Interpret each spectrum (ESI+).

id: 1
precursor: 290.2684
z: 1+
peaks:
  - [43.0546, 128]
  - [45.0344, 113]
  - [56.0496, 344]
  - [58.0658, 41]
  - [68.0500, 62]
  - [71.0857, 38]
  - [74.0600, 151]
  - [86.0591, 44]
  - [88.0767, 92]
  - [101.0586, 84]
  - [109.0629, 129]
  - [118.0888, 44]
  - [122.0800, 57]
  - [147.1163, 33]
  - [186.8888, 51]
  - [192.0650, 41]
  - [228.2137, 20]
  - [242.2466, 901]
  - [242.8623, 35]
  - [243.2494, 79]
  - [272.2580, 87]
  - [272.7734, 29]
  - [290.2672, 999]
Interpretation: [M+H]+ of C16H35NO3; a weak lead is N,N-bis(2-hydroxyethyl)dodecan-1-amine oxide, CCCCCCCCCCCC[N+]([O-])(CCO)CCO or something close to it. Likely class: Organonitrogen compounds. Estimated probability 0.50. RT 2116 s.
Possible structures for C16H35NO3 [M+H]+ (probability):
N,N-bis(2-hydroxyethyl)dodecan-1-amine oxide, CCCCCCCCCCCC[N+]([O-])(CCO)CCO 29%
something else 71%

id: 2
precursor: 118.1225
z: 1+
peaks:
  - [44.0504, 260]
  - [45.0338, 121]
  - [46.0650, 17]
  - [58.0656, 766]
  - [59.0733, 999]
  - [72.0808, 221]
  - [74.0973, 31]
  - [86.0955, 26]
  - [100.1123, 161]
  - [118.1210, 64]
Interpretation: Main product ions: 100.1123 C6H14N+, 72.0808 C4H10N+, 58.0656 C3H8N+, 45.0338 C2H5O+. Likely N,N-Diethylethanolamine, CCN(CC)CCO (C6H15NO, [M+H]+). Likely class: Organonitrogen compounds. Estimated probability 0.80. RT 2119 s.
Possible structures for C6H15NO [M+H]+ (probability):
N,N-Diethylethanolamine, CCN(CC)CCO 80%
something else 20%

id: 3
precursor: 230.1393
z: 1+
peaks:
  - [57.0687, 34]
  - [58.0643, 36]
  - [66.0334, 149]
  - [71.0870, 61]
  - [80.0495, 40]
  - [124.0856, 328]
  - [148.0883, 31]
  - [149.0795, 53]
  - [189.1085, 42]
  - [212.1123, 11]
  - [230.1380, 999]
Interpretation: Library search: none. No confident formula. Fragments with one fitting formula: 80.0495 C5H6N+, 66.0334 C4H4N+, 58.0643 C3H8N+. RT 2127 s.

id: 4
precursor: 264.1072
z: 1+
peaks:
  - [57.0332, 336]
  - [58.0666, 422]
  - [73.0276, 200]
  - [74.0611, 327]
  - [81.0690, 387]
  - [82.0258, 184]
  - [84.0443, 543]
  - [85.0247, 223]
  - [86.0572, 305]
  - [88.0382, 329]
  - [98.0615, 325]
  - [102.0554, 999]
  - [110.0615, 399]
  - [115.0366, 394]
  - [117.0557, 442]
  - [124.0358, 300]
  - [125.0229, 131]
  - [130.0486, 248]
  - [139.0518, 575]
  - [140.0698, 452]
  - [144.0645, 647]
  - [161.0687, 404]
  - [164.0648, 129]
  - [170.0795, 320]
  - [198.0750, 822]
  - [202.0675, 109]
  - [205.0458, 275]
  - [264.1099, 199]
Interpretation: Fragments: 198.0750 C9H12NO4+, 144.0645 C6H10NO3+, 102.0554 C4H8NO2+. Best ion formula, uncertain: C10H18NO7+. Estimated probability 0.68. RT 2132 s.

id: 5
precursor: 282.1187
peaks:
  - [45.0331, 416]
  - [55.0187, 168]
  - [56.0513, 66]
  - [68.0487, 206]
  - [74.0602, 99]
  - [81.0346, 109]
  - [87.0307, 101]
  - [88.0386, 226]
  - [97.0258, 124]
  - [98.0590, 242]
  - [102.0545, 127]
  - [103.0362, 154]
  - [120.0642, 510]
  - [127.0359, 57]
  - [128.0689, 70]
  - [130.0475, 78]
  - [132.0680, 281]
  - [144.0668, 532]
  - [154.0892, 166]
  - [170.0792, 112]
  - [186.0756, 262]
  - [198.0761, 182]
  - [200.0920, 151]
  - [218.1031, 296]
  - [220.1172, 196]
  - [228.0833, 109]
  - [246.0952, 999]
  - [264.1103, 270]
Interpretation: C10H20NO8+; most likely C10H19NO8 as [M+H]+. No structure assigned. RT 2134 s.

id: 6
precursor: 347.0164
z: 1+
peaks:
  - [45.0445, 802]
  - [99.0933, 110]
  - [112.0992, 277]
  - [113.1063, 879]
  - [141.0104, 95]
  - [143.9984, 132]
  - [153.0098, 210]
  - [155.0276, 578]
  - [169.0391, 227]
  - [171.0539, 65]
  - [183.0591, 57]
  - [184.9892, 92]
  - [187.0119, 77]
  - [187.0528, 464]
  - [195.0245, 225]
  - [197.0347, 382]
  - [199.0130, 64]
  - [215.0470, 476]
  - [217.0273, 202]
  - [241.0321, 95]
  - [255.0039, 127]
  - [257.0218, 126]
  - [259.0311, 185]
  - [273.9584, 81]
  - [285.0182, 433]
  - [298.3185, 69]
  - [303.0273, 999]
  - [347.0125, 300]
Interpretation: Best ion formula, uncertain: C12H7ClF3N4O3+. A better scan would help confirm this. RT 2138 s.

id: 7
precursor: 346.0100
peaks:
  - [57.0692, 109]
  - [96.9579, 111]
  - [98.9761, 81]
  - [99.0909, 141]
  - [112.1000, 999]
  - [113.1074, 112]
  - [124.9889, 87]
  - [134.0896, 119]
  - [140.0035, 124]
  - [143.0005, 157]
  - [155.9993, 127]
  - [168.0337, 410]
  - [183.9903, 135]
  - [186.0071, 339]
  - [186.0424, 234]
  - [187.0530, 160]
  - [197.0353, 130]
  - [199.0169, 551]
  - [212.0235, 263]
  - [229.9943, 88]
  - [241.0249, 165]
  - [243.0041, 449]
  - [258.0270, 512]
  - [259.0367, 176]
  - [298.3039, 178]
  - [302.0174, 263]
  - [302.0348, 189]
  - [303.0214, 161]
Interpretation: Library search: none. No confident formula. Fragments with one fitting formula: 113.1074 C6H13N2+, 99.0909 C5H11N2+, 57.0692 C4H9+. RT 2139 s.

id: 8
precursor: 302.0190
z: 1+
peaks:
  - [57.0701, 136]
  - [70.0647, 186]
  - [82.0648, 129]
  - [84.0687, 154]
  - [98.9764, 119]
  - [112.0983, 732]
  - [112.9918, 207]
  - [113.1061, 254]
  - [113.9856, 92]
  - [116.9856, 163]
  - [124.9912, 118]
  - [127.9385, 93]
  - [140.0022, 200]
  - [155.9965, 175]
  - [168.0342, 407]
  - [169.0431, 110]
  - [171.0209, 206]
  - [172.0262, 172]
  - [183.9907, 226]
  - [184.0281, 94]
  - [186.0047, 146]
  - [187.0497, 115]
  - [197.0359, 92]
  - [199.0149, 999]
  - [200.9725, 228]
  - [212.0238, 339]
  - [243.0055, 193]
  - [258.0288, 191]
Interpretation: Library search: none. No confident formula. Mass differences fit CO2 to 258.0288. Fragments with one fitting formula: 82.0648 C5H8N+, 70.0647 C4H8N+, 57.0701 C4H9+. Often a marker: 70.0647 (proline immonium); isomers are possible. RT 2146 s.

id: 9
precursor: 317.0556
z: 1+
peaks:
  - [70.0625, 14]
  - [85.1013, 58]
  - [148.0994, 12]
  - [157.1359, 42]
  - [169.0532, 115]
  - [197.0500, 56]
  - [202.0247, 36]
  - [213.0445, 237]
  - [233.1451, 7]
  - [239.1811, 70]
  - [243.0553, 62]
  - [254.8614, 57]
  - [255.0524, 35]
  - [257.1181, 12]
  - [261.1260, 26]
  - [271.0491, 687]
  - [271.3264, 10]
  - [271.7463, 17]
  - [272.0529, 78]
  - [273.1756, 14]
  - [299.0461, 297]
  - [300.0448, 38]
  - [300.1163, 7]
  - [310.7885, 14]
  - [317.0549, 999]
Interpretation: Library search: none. No confident formula. Mass differences fit H2O to 299.0461, CH2O2 to 271.0491. Fragments with one fitting formula: 85.1013 C6H13+. RT 2148 s.

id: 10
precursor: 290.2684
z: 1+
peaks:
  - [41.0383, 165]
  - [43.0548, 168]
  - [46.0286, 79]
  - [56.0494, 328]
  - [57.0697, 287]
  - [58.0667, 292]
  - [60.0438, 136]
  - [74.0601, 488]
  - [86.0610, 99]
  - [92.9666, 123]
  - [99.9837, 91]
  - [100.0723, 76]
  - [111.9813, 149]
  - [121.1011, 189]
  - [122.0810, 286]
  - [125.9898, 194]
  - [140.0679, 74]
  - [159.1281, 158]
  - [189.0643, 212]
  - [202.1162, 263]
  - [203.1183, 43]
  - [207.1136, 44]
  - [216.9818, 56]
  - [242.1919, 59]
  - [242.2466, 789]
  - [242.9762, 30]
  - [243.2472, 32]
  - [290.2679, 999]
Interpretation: Fragment formulas: 242.2466 C15H32NO+, 122.0810 C4H12NO3+, 121.1011 C9H13+, 74.0601 C3H8NO+, 57.0697 C4H9+, 56.0494 C3H6N+. Best ion formula, uncertain: C16H36NO3+. Estimated probability 0.86. RT 2148 s.
Possible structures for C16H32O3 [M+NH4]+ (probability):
16-hydroxypalmitic acid, O=C(O)CCCCCCCCCCCCCCCO 22%
hydroxyhexadecanoate, CCCCCCCCCCCCCCC(O)C(=O)O 6%
something else 72%

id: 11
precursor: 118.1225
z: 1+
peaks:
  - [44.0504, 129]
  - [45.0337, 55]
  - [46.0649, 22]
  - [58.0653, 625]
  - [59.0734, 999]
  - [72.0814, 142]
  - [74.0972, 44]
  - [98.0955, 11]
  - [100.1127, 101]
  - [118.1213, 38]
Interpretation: Main product ions: 100.1127 C6H14N+, 74.0972 C4H12N+, 72.0814 C4H10N+, 58.0653 C3H8N+, 45.0337 C2H5O+, 44.0504 C2H6N+. Likely N,N-Diethylethanolamine, CCN(CC)CCO (C6H15NO, [M+H]+). Likely class: Organonitrogen compounds. Estimated probability 0.80. RT 2150 s.
Possible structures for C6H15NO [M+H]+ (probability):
N,N-Diethylethanolamine, CCN(CC)CCO 80%
something else 20%

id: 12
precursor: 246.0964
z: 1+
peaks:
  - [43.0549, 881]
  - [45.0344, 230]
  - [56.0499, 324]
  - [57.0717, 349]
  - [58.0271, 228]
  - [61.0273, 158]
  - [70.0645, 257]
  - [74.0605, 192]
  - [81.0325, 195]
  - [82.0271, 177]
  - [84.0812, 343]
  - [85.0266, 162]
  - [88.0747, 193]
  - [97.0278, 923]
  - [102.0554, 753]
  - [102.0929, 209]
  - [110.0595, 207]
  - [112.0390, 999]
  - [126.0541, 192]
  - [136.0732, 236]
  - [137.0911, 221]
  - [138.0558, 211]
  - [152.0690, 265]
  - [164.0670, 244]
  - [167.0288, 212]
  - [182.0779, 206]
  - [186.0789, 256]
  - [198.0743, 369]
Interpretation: Main product ions: 112.0390 C5H6NO2+, 97.0278 C5H5O2+. Best ion formula, uncertain: C10H16NO6+. Estimated probability 0.59. RT 2152 s.

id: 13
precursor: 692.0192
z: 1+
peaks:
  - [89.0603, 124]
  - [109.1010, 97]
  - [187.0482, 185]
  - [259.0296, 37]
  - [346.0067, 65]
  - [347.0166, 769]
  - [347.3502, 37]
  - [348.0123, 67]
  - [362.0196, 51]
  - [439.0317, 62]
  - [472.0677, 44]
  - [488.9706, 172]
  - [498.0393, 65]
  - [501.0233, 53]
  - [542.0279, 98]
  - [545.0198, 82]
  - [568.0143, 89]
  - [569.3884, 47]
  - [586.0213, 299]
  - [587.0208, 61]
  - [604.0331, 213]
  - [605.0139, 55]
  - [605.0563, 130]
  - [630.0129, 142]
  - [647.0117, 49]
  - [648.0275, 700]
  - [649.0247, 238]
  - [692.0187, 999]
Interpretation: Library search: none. No confident formula. Mass differences fit CO2 to 648.0275. Fragments with one fitting formula: 109.1010 C8H13+, 89.0603 C4H9O2+. Often a marker: 89.0603 (polyethylene glycol unit); isomers are possible. RT 2159 s.

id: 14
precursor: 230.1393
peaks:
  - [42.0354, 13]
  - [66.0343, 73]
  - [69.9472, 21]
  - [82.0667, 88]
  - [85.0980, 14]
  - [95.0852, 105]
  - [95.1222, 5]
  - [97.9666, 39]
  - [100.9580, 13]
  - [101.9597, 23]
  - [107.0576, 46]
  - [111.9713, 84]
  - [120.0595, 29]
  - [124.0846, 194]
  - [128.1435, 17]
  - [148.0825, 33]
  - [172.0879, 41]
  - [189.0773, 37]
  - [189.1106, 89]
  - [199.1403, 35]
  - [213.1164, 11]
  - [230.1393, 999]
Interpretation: Ion formula C12H16N5+; adduct and structure open. A better scan would help confirm this. RT 2165 s.

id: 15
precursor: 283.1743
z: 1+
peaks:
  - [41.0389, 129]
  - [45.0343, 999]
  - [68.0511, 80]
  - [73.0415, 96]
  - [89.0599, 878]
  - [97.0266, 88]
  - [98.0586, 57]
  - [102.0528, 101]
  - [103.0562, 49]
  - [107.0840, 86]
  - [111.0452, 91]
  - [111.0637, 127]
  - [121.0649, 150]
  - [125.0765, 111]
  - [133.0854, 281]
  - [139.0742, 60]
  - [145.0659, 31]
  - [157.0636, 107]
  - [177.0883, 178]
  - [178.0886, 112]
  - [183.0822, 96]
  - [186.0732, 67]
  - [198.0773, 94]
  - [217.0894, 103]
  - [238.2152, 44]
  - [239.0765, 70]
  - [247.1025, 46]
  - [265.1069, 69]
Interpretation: Peaks explained: 89.0599 C4H9O2+, 45.0343 C2H5O+. [M+H]+ of C12H26O7; best candidate, uncertain: Hexaethylene glycol, OCCOCCOCCOCCOCCOCCO. Estimated probability 0.58. RT 2172 s.
Possible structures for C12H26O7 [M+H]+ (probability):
Hexaethylene glycol, OCCOCCOCCOCCOCCOCCO 58%
something else 42%

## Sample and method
Source: Homo sapiens
MS platform: 6545 Q-TOF LC/MS
Study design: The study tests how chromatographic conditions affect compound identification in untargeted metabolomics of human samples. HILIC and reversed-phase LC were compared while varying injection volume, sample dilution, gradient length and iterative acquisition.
Sample: dose: 5 uL injection
Study: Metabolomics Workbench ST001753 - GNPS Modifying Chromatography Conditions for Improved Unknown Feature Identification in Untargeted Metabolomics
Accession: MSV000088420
